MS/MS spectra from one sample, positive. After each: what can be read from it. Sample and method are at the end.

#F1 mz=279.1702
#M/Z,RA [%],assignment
84.0456,2,
86.0960,83,C5H12N+
87.0994,4,
93.0697,1,
103.0530,3,
118.0637,1,
120.0801,100,C8H10N+
121.0838,8,
130.0490,2,
132.1027,3,
166.0861,12,C9H12NO2+
167.0893,2,
233.1627,3,
279.1707,12,precursor
Tentatively H-Phe-Leu-OH, CC(C)CC(NC(=O)C(N)Cc1ccccc1)C(=O)O or a related isomer (C15H22N2O3, [M+H]+). Class: Carboxylic acids and derivatives. Observed at 2.4 min.

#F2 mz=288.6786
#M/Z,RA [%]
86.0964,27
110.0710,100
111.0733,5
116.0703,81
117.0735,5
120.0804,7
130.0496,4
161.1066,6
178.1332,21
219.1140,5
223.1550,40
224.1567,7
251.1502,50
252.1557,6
By mass alone: 86.0964 C5H12N+. Possible markers: 86.0964 (leucine or isoleucine immonium). No formula scored well. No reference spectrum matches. Observed at 2.5 min.

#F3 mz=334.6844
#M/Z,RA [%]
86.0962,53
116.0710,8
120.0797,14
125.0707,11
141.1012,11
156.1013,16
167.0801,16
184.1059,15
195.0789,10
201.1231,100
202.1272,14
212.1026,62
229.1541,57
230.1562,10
By mass alone: 116.0710 C5H10NO2+, 86.0962 C5H12N+. Possible markers: 86.0962 (leucine or isoleucine immonium). No formula scored well. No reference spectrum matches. Observed at 2.6 min.

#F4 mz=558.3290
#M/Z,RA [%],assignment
98.0594,1,
126.0542,1,
171.1485,3,
195.1135,1,
199.1436,3,
263.1389,20,C14H19N2O3+
264.1422,4,
296.1968,2,
360.1920,100,C19H26N3O4+
361.1949,23,
362.1981,2,
[M+H]+ of C29H43N5O6; probably CC(C)C(N)C(=O)NC(C(=O)N1CCCC1C(=O)N1CCCC1C(=O)NC(Cc1ccccc1)C(=O)O)C(C)C or a near isomer. Class: Polypeptides. Observed at 2.6 min.
Possible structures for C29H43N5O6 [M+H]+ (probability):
  CC(C)C(N)C(=O)NC(C(=O)N1CCCC1C(=O)N1CCCC1C(=O)NC(Cc1ccccc1)C(=O)O)C(C)C, p=0.78
  other, p=0.22

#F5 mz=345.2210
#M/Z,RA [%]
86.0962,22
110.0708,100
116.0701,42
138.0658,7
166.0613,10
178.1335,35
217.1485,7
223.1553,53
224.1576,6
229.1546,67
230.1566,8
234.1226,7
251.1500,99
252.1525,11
Reads as magnesium adduct ion (MgC13H34N2O5Na+). Observed at 2.6 min.

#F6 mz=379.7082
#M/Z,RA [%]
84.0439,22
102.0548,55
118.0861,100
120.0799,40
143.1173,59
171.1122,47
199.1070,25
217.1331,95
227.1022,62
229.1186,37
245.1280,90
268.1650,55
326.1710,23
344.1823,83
By mass alone: 118.0861 C5H12NO2+, 102.0548 C4H8NO2+, 84.0439 C4H6NO+. Possible markers: 84.0439 (glutamate or glutamine fragment). No formula scored well. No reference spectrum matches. Observed at 2.6 min.

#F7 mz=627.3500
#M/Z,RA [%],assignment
120.0804,8,C8H10N+
127.0861,13,C6H11N2O+
155.0813,24,C7H11N2O2+
183.1489,6,C10H19N2O+
217.1334,15,C13H17N2O+
229.1545,47,C11H21N2O3+
230.1133,12,C9H16N3O4+
245.1285,10,C14H17N2O2+
286.1754,16,C13H24N3O4+
383.2287,93,C18H31N4O5+
384.2320,17,
399.2051,5,
530.2986,6,
627.3497,100,precursor
[M+H]+ of C32H46N6O7; probably Isoleucine, L-prolyl-phenylalanyl-prolylglycyl-prolyl-, CCC(C)C(NC(=O)C1CCCN1C(=O)CNC(=O)C1CCCN1C(=O)C(Cc1ccccc1)NC(=O)C1CCCN1)C(=O)O or a near isomer. Class: Polypeptides. Observed at 2.7 min.
Possible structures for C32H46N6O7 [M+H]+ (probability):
  Isoleucine, L-prolyl-phenylalanyl-prolylglycyl-prolyl-, CCC(C)C(NC(=O)C1CCCN1C(=O)CNC(=O)C1CCCN1C(=O)C(Cc1ccccc1)NC(=O)C1CCCN1)C(=O)O, p=0.70
  CC(C)CC(NC(=O)C1CCCN1C(=O)CNC(=O)C1CCCN1C(=O)C(Cc1ccccc1)NC(=O)C1CCCN1)C(=O)O (in silico), p=0.03
  other, p=0.27

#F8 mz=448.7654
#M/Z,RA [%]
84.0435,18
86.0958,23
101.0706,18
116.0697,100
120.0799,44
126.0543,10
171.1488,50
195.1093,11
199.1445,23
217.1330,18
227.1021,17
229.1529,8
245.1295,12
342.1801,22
By mass alone: 116.0697 C5H10NO2+, 101.0706 C4H9N2O+, 86.0958 C5H12N+. Possible markers: 86.0958 (leucine or isoleucine immonium). No formula scored well. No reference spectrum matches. Observed at 2.7 min.

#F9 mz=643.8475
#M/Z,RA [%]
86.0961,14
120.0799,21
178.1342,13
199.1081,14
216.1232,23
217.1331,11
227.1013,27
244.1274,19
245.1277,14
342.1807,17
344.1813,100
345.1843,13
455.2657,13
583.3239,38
By mass alone: 86.0961 C5H12N+. No formula scored well. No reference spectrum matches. Observed at 2.8 min.

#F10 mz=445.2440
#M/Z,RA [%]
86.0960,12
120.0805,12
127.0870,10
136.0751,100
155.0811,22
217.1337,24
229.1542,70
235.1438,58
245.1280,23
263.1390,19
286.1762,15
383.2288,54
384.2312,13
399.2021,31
Precursor loses C2H6O to 399.2021. By mass alone: 127.0870 C6H11N2O+, 120.0805 C8H10N+, 86.0960 C5H12N+. Ranked ion formulas (unconfirmed): C23H33N4O5+ (90% of fragment height). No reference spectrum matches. Observed at 2.8 min.

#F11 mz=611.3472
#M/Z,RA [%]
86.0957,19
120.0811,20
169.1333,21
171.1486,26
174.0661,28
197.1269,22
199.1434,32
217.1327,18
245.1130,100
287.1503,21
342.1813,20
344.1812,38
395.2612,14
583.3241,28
By mass alone: 120.0811 C8H10N+, 86.0957 C5H12N+. Possible markers: 120.0811 (phenylalanine immonium), 86.0957 (leucine or isoleucine immonium). No formula scored well. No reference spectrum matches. Observed at 2.8 min.

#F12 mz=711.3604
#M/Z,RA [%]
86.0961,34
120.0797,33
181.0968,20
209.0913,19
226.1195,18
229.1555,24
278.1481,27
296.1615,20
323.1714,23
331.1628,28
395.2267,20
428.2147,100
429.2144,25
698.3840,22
By mass alone: 86.0961 C5H12N+. Possible markers: 86.0961 (leucine or isoleucine immonium). No formula scored well. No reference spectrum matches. Observed at 2.8 min.

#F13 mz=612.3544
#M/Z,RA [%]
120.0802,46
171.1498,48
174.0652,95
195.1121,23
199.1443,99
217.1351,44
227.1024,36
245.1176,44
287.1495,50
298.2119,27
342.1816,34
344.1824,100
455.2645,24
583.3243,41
By mass alone: 171.1498 C9H19N2O+, 120.0802 C8H10N+. Possible markers: 120.0802 (phenylalanine immonium). No formula scored well. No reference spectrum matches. Observed at 2.8 min.

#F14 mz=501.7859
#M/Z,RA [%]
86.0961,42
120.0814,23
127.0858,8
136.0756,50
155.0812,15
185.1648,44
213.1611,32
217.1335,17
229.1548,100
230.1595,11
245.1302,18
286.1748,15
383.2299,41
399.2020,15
By mass alone: 120.0814 C8H10N+, 86.0961 C5H12N+. Possible markers: 120.0814 (phenylalanine immonium), 86.0961 (leucine or isoleucine immonium). No formula scored well. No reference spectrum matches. Observed at 2.8 min.

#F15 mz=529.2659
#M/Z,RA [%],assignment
130.0640,37,C9H8N+
131.0688,6,
155.0796,6,
158.0599,6,C10H8NO+
227.1164,78,C14H15N2O+
228.1229,8,C11H18NO4+
229.1544,28,C11H21N2O3+
244.1297,5,
255.1128,100,C15H15N2O2+
256.1142,27,
283.1078,62,C16H15N2O3+
284.1144,13,C16H16N2O3+•
380.1595,22,C21H22N3O4+
432.1872,5,
Ion formula probably C27H37N4O7+. Another ion of the same compound would help confirm this. Observed at 3.0 min.

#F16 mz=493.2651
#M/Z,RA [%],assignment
194.1173,88,C11H16NO2+
195.1214,12,
215.1392,15,C10H19N2O3+
223.1448,57,C12H19N2O2+
224.1468,11,
251.1386,16,C13H19N2O3+
269.1493,12,C13H21N2O4+
279.1340,100,C14H19N2O4+
280.1347,9,
348.1910,33,C18H26N3O4+
376.1876,37,C19H26N3O5+
377.1909,10,
447.2592,18,C23H35N4O5+ (CH2O2 lost)
493.2664,21,precursor
Likely formula C24H36N4O7 ([M+H]+, ion C24H37N4O7+). Observed at 3.0 min.

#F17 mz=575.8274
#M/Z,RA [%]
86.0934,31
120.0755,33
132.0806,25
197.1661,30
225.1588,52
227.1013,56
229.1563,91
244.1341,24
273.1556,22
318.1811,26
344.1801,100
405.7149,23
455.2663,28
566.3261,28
By mass alone: 132.0806 C9H10N+. No formula scored well. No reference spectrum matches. Observed at 3.0 min.

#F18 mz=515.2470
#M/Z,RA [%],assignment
183.1418,4,
188.0699,6,C11H10NO2+
189.1190,4,
203.1196,6,
224.1470,8,
228.1091,5,C11H15N3NaO+
252.0762,5,
253.1614,5,C10H22N4NaO2+
294.1697,4,C16H24NO4+
319.1277,17,
320.1281,5,
416.1780,29,
417.1795,11,
515.2462,100,precursor
Likely formula C24H36N4O7 ([M+Na]+, ion C24H36N4NaO7+). Another ion of the same compound would help confirm this. Observed at 3.0 min.

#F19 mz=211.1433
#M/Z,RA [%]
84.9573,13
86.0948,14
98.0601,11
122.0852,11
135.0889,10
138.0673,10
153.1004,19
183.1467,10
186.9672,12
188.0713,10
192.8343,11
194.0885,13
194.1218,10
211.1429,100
Composition C11H19N2O2+; not identified further. This scan alone may not settle the call. Observed at 3.1 min.

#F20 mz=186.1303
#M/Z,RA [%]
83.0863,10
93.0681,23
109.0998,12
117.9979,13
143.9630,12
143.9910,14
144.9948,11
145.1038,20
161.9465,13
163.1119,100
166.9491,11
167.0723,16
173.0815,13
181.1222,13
By mass alone: 83.0863 C6H11+. No formula scored well. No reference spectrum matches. Observed at 3.1 min.

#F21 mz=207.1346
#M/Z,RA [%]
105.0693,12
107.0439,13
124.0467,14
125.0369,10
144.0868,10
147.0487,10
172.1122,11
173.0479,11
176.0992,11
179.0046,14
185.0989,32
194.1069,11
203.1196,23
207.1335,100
No formula scored well. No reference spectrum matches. Observed at 3.1 min.

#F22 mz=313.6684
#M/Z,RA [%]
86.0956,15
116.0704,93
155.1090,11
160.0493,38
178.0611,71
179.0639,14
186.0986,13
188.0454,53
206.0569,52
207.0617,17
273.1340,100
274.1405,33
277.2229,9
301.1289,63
By mass alone: 86.0956 C5H12N+. Possible markers: 86.0956 (leucine or isoleucine immonium). No formula scored well. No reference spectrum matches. Observed at 3.1 min.

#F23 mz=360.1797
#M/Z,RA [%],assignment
103.0384,45,C4H7O3+
141.0704,23,C11H9+
155.0704,46,C8H11O3+
156.0790,54,
167.0716,39,C12H9N+•
168.0785,34,C9H12O3+•
185.0853,24,
198.0947,27,
214.0877,24,
270.1486,21,C17H20NO2+ (C3H6O3 lost)
271.1492,32,
282.1469,48,C18H20NO2+ (C2H6O3 lost)
300.1593,49,C18H22NO3+ (C2H4O2 lost)
360.1790,100,precursor
Likely formula C20H25NO5 ([M+H]+, ion C20H26NO5+). Observed at 3.1 min.

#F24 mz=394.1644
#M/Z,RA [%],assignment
91.0554,37,
103.0384,21,C4H7O3+
156.0885,22,
180.0701,16,
304.1294,65,C17H20O5+•
305.1355,28,
316.1322,90,C21H18NO2+ (C2H6O3 lost)
330.1471,27,C22H20NO2+ (CH2O2 + H2O lost)
334.1460,73,
348.1504,17,
348.1787,18,
358.1472,21,
376.1550,24,C23H22NO4+ (H2O lost)
394.1669,100,precursor
Ion formula probably C23H24NO5+. Observed at 3.2 min.

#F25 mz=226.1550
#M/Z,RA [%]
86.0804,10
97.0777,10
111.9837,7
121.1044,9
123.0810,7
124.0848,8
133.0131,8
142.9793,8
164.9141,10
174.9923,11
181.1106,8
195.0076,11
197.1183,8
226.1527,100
Ion formula probably C11H20N3O2+. This scan alone may not settle the call. Observed at 3.2 min.

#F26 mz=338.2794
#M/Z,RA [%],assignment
82.0656,1,C5H8N+
111.0933,1,
116.0709,2,C5H10NO2+
117.0640,1,
125.1114,3,
135.0097,1,
137.1080,2,C8H13N2+
138.1033,1,
142.0863,4,C7H12NO2+
166.1329,5,C9H16N3+
170.9603,1,
226.1542,21,C11H20N3O2+
227.1561,3,
338.2802,100,precursor
Ion formula probably C19H36N3O2+. Observed at 3.2 min.

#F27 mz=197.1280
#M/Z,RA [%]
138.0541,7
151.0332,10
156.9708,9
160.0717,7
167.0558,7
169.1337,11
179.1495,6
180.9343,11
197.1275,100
Ion formula probably C10H17N2O2+. Observed at 3.3 min.

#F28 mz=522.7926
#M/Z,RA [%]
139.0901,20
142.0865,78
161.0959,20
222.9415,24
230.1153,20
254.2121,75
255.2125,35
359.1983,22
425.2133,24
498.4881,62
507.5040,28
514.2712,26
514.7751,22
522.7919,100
By mass alone: 142.0865 C7H12NO2+. No formula scored well. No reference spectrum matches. Observed at 3.3 min.

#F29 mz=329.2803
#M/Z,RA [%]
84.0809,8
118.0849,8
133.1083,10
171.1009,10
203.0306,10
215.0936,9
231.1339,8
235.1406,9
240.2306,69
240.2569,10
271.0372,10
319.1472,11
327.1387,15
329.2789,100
Ion formula probably C18H37N2O3+. This scan alone may not settle the call. Observed at 3.3 min.

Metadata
Organism listed for the study: Homo sapiens
MS platform: maXis
Setting: anaerobic
Strain: Parabacteroides sp. 31 2
Material: culture supernatant
Medium: tryptic soy broth
Extract: SPE, 100% methanol elution
Method: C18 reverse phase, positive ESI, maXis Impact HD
Data set: HMP cultures full set
Tags: bacteria, cultures, gut
Repository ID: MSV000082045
